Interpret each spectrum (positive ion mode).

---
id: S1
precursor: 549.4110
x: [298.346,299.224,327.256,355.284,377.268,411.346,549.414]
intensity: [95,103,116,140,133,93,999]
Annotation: Tentative composition C31H58NaO6+. Retention 11.1 min.
Assigned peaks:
355.284 C21H39O4+
377.268 C21H38NaO4+
549.414 C31H58NaO6+ (precursor)

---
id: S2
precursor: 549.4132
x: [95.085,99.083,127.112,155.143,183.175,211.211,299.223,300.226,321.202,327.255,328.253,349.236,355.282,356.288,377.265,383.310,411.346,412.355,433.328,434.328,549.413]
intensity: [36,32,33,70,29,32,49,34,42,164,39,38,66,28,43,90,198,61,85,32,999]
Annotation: Tentative composition C31H58NaO6+. Retention 11.2 min.
Assigned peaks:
95.085 C7H11+
127.112 C8H15O+
155.143 C10H19O+
183.175 C12H23O+
299.223 C17H31O4+
321.202 C17H30NaO4+
327.255 C19H35O4+
349.236 C19H34NaO4+
377.265 C21H38NaO4+
433.328 C25H46NaO4+
549.413 C31H58NaO6+ (precursor)

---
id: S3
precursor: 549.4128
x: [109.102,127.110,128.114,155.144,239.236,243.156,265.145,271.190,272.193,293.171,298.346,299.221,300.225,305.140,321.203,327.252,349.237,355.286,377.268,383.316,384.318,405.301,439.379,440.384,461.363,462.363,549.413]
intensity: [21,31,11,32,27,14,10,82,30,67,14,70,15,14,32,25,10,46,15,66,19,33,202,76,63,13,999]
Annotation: Tentative composition C31H58NaO6+. Retention 11.2 min.
Assigned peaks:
109.102 C8H13+
155.144 C10H19O+
239.236 C16H31O+
243.156 C11H24NaO4+
265.145 C15H21O4+
271.190 C15H27O4+
293.171 C15H26NaO4+
299.221 C17H31O4+
321.203 C17H30NaO4+
355.286 C21H39O4+
377.268 C21H38NaO4+
383.316 C23H43O4+
439.379 C27H51O4+
549.413 C31H58NaO6+ (precursor)

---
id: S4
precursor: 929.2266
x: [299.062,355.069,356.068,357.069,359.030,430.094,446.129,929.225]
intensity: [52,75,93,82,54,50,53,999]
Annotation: Reads as siloxane background ion. Retention 11.4 min.

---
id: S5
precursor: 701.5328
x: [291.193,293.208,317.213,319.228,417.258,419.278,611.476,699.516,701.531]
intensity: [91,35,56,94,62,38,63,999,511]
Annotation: Tentative composition C41H74NaO7+. This scan alone may not settle the call. Retention 11.4 min.

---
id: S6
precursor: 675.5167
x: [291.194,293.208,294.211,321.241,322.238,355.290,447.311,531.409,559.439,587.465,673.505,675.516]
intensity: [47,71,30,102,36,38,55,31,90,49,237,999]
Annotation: Tentative composition C39H72NaO7+. This scan alone may not settle the call. Retention 11.5 min.

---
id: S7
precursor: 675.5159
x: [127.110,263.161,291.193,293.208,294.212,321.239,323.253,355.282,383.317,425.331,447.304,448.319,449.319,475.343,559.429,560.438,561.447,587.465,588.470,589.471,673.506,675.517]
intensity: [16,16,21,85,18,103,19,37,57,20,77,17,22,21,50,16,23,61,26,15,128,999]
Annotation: Tentative composition C39H72NaO7+. Retention 11.5 min.
Assigned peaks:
263.161 C14H24NaO3+
291.193 C16H28NaO3+
293.208 C16H30NaO3+
321.239 C18H34NaO3+
383.317 C23H43O4+
675.517 C39H72NaO7+ (precursor)

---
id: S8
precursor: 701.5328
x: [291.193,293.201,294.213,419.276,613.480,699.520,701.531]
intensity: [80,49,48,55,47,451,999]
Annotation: Tentative composition C41H74NaO7+. This scan alone may not settle the call. Retention 11.5 min.

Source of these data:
Source given for the study: food metagenome
MS platform: maXis
This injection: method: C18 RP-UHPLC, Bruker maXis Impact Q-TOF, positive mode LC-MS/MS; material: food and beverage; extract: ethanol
Project: Global Foodomics dataset 3500
